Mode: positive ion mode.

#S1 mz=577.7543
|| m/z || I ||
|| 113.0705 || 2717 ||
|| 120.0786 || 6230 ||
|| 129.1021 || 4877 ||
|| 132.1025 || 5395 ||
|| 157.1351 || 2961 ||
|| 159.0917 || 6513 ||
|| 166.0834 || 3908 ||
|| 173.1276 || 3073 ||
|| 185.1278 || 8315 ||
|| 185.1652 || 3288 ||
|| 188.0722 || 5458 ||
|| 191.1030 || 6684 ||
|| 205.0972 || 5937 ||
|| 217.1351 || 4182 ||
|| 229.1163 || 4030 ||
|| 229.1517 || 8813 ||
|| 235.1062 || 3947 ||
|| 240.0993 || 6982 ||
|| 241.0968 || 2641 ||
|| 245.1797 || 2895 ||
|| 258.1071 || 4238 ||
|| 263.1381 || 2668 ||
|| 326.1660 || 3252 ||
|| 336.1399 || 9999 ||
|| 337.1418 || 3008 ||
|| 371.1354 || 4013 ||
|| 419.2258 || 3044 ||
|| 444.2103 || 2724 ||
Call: By mass alone: 173.1276 C8H17N2O2+, 159.0917 C10H11N2+, 129.1021 C6H13N2O+, 113.0705 C5H9N2O+. Often a marker: 159.0917 (tryptophan immonium); isomers are possible. No formula scored well. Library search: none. RT = 3.9 min

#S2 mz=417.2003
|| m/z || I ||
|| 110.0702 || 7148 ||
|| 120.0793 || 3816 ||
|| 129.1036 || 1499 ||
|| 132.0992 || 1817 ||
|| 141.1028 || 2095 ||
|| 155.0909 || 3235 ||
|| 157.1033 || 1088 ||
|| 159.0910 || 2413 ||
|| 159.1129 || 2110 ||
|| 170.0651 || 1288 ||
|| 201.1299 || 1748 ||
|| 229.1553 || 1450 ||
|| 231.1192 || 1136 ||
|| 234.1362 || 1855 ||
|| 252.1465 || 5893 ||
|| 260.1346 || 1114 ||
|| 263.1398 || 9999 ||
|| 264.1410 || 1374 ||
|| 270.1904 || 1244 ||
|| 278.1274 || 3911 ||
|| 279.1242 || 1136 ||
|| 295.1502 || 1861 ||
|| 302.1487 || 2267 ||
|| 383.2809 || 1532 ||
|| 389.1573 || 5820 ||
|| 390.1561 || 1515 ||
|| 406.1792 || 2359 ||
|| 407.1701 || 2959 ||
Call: By mass alone: 159.1129 C7H15N2O2+, 159.0910 C10H11N2+. Often a marker: 159.0910 (tryptophan immonium); isomers are possible. No formula scored well. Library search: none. RT = 3.9 min

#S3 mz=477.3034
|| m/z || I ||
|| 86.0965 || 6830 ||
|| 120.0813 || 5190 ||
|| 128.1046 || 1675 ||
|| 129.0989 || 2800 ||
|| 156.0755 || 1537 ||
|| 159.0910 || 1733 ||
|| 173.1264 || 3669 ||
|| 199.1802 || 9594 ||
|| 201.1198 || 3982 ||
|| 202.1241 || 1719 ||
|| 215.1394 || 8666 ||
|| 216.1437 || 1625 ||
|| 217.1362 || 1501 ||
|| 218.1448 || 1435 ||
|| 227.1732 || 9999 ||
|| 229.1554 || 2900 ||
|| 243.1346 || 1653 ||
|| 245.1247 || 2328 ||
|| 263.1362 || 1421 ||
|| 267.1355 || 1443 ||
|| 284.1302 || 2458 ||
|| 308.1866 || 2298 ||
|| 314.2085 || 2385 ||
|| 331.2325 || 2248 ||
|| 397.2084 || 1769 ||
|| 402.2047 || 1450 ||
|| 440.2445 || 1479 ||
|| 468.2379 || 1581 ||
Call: By mass alone: 159.0910 C10H11N2+, 86.0965 C5H12N+. Often a marker: 159.0910 (tryptophan immonium), 86.0965 (leucine or isoleucine immonium); isomers are possible. No formula scored well. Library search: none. RT = 3.9 min

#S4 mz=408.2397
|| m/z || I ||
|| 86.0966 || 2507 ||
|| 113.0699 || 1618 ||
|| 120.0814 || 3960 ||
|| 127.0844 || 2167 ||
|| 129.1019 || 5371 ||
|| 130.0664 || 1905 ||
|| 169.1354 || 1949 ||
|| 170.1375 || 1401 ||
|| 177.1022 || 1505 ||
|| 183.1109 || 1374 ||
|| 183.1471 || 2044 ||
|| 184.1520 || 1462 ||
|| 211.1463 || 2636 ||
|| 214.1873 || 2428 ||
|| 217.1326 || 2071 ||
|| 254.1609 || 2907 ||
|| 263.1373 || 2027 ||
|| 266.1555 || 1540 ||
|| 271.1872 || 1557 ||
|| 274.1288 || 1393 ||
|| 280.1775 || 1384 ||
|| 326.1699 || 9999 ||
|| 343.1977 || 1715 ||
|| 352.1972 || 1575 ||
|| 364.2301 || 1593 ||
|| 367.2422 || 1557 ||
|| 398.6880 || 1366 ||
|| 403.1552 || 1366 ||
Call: By mass alone: 129.1019 C6H13N2O+, 86.0966 C5H12N+. Often a marker: 86.0966 (leucine or isoleucine immonium); isomers are possible. No formula scored well. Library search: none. RT = 3.9 min

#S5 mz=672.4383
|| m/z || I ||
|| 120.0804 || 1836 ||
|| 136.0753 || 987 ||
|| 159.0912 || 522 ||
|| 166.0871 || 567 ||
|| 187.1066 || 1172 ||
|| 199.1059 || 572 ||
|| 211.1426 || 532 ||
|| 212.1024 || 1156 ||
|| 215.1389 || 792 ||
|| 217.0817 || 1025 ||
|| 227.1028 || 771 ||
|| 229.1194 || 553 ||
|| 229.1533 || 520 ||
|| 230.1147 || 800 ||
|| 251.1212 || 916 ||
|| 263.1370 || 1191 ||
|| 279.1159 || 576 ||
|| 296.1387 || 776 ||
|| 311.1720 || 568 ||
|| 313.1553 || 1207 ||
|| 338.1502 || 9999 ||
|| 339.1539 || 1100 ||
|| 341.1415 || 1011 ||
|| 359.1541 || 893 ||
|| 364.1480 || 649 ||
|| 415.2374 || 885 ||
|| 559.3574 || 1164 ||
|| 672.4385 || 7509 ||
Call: By mass alone: 159.0912 C10H11N2+, 136.0753 C8H10NO+, 120.0804 C8H10N+. Often a marker: 120.0804 (phenylalanine immonium); isomers are possible. No formula scored well. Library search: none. RT = 3.9 min

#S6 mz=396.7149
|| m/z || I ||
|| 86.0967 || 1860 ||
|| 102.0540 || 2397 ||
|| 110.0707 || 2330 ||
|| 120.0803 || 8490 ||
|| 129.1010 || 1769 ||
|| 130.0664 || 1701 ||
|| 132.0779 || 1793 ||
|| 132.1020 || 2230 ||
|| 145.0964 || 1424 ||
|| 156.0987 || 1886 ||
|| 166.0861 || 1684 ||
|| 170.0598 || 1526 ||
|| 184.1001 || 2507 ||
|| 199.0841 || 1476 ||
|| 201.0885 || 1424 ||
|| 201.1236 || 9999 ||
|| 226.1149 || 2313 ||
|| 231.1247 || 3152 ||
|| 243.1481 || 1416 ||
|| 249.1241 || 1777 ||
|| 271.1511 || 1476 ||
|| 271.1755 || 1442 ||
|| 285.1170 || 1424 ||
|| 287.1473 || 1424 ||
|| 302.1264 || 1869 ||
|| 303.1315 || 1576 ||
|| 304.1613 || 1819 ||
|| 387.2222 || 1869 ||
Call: By mass alone: 166.0861 C9H12NO2+, 145.0964 C6H13N2O2+, 132.1020 C6H14NO2+, 120.0803 C8H10N+, 110.0707 C5H8N3+, 86.0967 C5H12N+. Often a marker: 120.0803 (phenylalanine immonium), 110.0707 (histidine immonium), 86.0967 (leucine or isoleucine immonium); isomers are possible. No formula scored well. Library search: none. RT = 3.9 min

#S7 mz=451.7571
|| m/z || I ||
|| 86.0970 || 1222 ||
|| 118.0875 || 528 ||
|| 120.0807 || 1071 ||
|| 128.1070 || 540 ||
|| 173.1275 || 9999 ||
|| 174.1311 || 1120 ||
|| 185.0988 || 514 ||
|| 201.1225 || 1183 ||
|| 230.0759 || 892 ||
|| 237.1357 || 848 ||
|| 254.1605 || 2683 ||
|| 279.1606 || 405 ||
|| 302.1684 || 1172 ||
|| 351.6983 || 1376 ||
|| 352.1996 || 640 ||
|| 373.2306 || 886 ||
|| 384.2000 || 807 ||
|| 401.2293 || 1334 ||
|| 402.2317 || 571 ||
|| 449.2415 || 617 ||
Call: By mass alone: 128.1070 C7H14NO+, 120.0807 C8H10N+. No formula scored well. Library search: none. RT = 3.9 min

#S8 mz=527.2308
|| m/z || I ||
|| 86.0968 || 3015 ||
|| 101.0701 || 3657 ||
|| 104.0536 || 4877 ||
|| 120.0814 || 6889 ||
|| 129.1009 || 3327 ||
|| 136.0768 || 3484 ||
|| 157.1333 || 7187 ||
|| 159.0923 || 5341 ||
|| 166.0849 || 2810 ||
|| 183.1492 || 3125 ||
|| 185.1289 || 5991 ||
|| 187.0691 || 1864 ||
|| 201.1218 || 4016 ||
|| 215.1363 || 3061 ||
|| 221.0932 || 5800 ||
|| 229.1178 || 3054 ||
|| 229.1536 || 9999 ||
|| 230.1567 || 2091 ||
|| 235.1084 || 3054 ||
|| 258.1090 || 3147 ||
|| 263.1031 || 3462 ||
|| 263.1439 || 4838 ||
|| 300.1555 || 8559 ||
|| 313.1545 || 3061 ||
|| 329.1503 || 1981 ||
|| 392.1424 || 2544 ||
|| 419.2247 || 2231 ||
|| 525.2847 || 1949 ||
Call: By mass alone: 157.1333 C8H17N2O+, 101.0701 C4H9N2O+, 86.0968 C5H12N+. Often a marker: 86.0968 (leucine or isoleucine immonium); isomers are possible. No formula scored well. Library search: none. RT = 3.9 min

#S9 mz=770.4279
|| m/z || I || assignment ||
|| 199.1078 || 829 || C9H15N2O3+ ||
|| 201.1212 || 1098 ||  ||
|| 227.1019 || 6791 || C10H15N2O4+ ||
|| 229.1159 || 1305 || C8H15N5O3+• ||
|| 229.1538 || 1990 || C11H21N2O3+ ||
|| 273.0710 || 873 || C10H13N2O7+ ||
|| 298.1731 || 1307 ||  ||
|| 316.2209 || 824 ||  ||
|| 326.1702 || 9999 || C15H24N3O5+ ||
|| 327.1703 || 1809 || C19H23N2O3+ ||
|| 388.0989 || 2376 ||  ||
|| 397.2487 || 1001 || C24H33N2O3+ ||
|| 425.2368 || 5981 ||  ||
|| 426.2416 || 1286 ||  ||
|| 441.1957 || 1278 ||  ||
|| 455.2078 || 1953 || C15H31N6O10+ ||
|| 456.2189 || 947 ||  ||
|| 473.1849 || 1738 ||  ||
|| 501.1805 || 3462 || C20H29N4O11+ ||
|| 526.2814 || 787 || C19H40N7O10+ ||
|| 542.3183 || 9774 ||  ||
|| 543.3192 || 2602 ||  ||
|| 554.2819 || 4704 ||  ||
|| 555.2802 || 1249 || C28H43O11+ ||
|| 572.2159 || 3501 ||  ||
|| 653.3459 || 2556 ||  ||
|| 654.3561 || 810 ||  ||
|| 770.4324 || 1647 || C35H60N7O12+ precursor ||
Call: Likely formula C35H59N7O12 ([M+H]+, ion C35H60N7O12+). RT = 3.9 min

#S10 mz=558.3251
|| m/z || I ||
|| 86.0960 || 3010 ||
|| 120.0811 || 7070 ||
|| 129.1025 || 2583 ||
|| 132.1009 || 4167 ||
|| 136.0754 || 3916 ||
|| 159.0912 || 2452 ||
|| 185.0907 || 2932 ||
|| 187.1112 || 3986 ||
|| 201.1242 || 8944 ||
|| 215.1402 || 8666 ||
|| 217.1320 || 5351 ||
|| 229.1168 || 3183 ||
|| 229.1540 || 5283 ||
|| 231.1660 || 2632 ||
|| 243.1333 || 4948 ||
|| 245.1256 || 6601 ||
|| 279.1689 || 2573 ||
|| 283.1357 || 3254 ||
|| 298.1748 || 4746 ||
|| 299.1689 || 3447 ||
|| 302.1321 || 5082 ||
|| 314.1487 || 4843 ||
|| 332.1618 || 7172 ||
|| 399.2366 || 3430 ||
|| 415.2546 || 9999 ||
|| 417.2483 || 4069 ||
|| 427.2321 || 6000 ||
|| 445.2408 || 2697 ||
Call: By mass alone: 159.0912 C10H11N2+, 136.0754 C8H10NO+, 86.0960 C5H12N+. Often a marker: 159.0912 (tryptophan immonium), 136.0754 (tyrosine immonium), 86.0960 (leucine or isoleucine immonium); isomers are possible. No formula scored well. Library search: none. RT = 4.0 min

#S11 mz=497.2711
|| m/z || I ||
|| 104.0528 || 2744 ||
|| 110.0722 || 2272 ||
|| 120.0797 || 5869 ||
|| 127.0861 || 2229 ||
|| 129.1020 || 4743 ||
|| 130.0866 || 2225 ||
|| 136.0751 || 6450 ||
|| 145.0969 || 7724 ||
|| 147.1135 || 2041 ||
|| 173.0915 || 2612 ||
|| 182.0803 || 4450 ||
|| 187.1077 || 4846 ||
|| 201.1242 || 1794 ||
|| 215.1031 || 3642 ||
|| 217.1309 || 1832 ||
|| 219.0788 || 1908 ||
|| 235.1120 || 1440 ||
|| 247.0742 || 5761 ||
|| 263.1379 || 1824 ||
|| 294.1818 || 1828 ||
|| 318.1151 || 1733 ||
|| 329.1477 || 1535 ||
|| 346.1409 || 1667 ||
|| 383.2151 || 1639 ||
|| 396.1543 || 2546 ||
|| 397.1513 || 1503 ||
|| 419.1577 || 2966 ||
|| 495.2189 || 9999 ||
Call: By mass alone: 173.0915 C7H13N2O3+, 145.0969 C6H13N2O2+, 136.0751 C8H10NO+, 129.1020 C6H13N2O+, 127.0861 C6H11N2O+. Often a marker: 136.0751 (tyrosine immonium); isomers are possible. No formula scored well. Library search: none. RT = 4.0 min

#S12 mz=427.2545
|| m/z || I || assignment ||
|| 86.0951 || 4043 ||  ||
|| 96.0458 || 835 ||  ||
|| 110.0739 || 2632 ||  ||
|| 113.0714 || 1106 || C5H9N2O+ ||
|| 120.0787 || 2041 ||  ||
|| 129.0686 || 1305 || C10H9+ ||
|| 130.0625 || 828 ||  ||
|| 131.0665 || 756 ||  ||
|| 132.1023 || 9999 || C6H14NO2+ ||
|| 136.0741 || 1730 || C6H8N4+• ||
|| 152.1090 || 1067 ||  ||
|| 155.0850 || 762 || C12H11+ ||
|| 157.1323 || 4565 || C8H17N2O+ ||
|| 185.1270 || 967 || C9H17N2O2+ ||
|| 197.1281 || 9496 || C10H17N2O2+ ||
|| 198.1251 || 1689 ||  ||
|| 199.1766 || 1299 ||  ||
|| 203.1377 || 3718 || C9H19N2O3+ ||
|| 216.1403 || 802 ||  ||
|| 225.1217 || 3147 ||  ||
|| 226.1568 || 1087 ||  ||
|| 241.1267 || 1034 ||  ||
|| 245.1868 || 1511 ||  ||
|| 253.0724 || 875 ||  ||
|| 264.1148 || 842 ||  ||
|| 271.1900 || 788 || C15H27O4+ ||
|| 308.1627 || 828 ||  ||
|| 357.2103 || 756 ||  ||
Call: Likely formula C20H34N4O6 ([M+H]+, ion C20H35N4O6+). Likely class: Polypeptides. This scan alone may not settle the call. RT = 4.0 min

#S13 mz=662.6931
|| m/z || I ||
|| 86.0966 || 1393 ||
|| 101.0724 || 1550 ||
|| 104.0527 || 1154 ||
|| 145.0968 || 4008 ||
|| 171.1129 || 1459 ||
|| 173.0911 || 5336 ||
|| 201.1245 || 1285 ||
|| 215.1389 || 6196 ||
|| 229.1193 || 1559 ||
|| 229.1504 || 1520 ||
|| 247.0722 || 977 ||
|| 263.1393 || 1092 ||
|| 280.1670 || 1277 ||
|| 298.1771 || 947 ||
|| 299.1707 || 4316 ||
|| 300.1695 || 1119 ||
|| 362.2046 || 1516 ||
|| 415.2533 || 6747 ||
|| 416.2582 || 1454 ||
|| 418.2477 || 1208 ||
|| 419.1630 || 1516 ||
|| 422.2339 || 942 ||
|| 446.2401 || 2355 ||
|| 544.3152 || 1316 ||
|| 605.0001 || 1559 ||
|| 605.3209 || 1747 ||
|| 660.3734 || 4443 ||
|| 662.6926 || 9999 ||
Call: By mass alone: 173.0911 C7H13N2O3+, 171.1129 C8H15N2O2+, 145.0968 C6H13N2O2+, 86.0966 C5H12N+. Often a marker: 86.0966 (leucine or isoleucine immonium); isomers are possible. No formula scored well. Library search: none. RT = 4.0 min

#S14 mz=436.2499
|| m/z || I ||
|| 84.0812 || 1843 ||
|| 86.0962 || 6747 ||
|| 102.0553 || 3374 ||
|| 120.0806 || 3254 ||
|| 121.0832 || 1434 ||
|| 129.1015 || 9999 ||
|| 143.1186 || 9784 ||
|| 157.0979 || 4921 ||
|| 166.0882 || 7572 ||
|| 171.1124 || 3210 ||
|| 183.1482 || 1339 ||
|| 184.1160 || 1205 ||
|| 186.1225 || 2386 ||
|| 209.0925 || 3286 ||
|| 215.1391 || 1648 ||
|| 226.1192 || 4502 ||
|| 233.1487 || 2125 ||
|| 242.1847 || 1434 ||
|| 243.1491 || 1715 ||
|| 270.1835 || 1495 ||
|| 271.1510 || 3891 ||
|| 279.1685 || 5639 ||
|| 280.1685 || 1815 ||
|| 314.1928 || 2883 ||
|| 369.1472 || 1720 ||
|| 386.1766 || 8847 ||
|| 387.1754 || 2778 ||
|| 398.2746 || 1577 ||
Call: By mass alone: 171.1124 C8H15N2O2+, 129.1015 C6H13N2O+, 120.0806 C8H10N+, 86.0962 C5H12N+. Often a marker: 120.0806 (phenylalanine immonium), 86.0962 (leucine or isoleucine immonium); isomers are possible. No formula scored well. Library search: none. RT = 4.0 min

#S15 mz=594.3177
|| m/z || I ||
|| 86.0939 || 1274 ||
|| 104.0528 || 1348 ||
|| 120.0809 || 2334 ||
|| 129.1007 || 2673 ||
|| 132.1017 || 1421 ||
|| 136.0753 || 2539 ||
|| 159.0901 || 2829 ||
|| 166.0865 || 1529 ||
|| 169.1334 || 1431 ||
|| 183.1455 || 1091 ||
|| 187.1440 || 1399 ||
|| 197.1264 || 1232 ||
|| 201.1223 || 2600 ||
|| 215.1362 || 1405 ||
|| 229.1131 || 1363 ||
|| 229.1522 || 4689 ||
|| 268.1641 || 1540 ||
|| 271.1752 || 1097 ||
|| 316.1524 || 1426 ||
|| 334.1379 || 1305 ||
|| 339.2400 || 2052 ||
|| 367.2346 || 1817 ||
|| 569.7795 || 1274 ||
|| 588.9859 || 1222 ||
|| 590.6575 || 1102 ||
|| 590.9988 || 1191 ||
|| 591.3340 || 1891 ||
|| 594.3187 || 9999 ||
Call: By mass alone: 169.1334 C9H17N2O+, 136.0753 C8H10NO+, 132.1017 C6H14NO2+, 120.0809 C8H10N+. Often a marker: 136.0753 (tyrosine immonium), 120.0809 (phenylalanine immonium); isomers are possible. No formula scored well. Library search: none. RT = 4.0 min

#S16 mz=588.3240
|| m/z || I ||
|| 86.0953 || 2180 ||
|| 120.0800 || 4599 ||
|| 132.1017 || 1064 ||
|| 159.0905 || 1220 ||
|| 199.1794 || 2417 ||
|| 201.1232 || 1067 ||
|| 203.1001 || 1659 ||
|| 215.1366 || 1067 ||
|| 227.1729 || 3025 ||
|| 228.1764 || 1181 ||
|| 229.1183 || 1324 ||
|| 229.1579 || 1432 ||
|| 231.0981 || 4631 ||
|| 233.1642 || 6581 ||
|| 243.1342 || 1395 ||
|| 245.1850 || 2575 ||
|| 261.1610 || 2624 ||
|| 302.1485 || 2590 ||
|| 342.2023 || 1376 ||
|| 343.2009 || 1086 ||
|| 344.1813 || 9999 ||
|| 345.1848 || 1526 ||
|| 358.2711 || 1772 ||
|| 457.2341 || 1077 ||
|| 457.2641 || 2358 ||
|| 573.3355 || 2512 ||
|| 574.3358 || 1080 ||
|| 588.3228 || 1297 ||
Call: By mass alone: 132.1017 C6H14NO2+, 120.0800 C8H10N+. Often a marker: 120.0800 (phenylalanine immonium); isomers are possible. No formula scored well. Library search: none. RT = 4.1 min

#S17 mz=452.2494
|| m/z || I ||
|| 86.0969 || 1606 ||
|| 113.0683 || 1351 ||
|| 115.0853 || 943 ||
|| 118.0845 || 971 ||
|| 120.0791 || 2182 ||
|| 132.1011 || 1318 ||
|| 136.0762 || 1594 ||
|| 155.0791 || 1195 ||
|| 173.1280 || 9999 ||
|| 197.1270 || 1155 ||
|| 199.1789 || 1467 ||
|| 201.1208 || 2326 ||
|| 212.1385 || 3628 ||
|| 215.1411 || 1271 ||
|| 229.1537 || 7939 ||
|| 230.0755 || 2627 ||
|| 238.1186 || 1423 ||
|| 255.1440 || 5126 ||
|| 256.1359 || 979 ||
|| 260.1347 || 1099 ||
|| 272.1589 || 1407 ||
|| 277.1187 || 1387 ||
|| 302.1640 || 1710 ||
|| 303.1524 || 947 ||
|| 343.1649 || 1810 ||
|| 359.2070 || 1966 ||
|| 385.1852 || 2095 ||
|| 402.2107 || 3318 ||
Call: Best ion formula, uncertain: C20H38NO10+. This spectrum alone may not be enough to confirm it. Some main peaks are unassigned, so the spectrum may be mixed. RT = 4.1 min

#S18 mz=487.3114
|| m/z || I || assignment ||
|| 86.0979 || 2027 ||  ||
|| 102.0540 || 1153 || C4H8NO2+ ||
|| 110.0700 || 1620 || C5H8N3+ ||
|| 120.0816 || 3579 ||  ||
|| 121.0805 || 942 ||  ||
|| 129.1001 || 713 ||  ||
|| 136.0761 || 1126 || C8H10NO+ ||
|| 141.1026 || 901 || C7H13N2O+ ||
|| 143.1136 || 1601 ||  ||
|| 155.0803 || 1553 || C7H11N2O2+ ||
|| 169.1013 || 677 || C13H13+ ||
|| 170.0578 || 906 ||  ||
|| 170.1181 || 1395 || C9H16NO2+ ||
|| 197.1292 || 1301 ||  ||
|| 199.1797 || 763 || C11H23N2O+ ||
|| 215.1390 || 9999 || C10H19N2O3+ ||
|| 216.1402 || 929 ||  ||
|| 217.1342 || 619 ||  ||
|| 225.1228 || 1207 || C11H17N2O3+ ||
|| 227.1055 || 610 || C15H15O2+ ||
|| 227.1261 || 601 ||  ||
|| 229.1522 || 1979 ||  ||
|| 243.1313 || 2180 ||  ||
|| 245.1839 || 1265 ||  ||
|| 260.2027 || 619 ||  ||
|| 263.1368 || 623 ||  ||
|| 338.2052 || 875 ||  ||
|| 473.2361 || 606 ||  ||
Call: Best ion formula, uncertain: C23H43N4O7+. This scan alone may not settle the call. RT = 4.1 min

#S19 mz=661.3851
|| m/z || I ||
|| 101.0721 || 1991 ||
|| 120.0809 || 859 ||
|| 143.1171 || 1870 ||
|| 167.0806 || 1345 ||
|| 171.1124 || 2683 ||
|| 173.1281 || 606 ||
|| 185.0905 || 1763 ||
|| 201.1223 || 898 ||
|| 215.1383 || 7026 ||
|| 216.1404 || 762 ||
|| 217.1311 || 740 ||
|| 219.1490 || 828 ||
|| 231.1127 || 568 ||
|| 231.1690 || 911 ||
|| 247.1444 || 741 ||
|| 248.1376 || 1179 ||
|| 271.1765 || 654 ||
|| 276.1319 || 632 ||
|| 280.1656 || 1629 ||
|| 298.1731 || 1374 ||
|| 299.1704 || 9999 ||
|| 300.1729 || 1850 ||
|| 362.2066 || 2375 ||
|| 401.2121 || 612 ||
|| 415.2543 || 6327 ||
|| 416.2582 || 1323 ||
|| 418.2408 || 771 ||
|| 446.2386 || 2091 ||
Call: By mass alone: 173.1281 C8H17N2O2+, 171.1124 C8H15N2O2+, 143.1171 C7H15N2O+, 120.0809 C8H10N+. No formula scored well. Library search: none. RT = 4.1 min

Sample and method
Organism: Homo sapiens
Instrument: maXis
Study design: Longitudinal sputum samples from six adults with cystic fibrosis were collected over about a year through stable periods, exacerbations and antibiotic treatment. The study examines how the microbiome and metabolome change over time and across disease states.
Material: sputum
Clinical group: cystic fibrosis
Extract: ethyl acetate and methanol
Method: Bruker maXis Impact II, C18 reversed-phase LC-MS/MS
Title: Longitudinal CF Sputum Samples
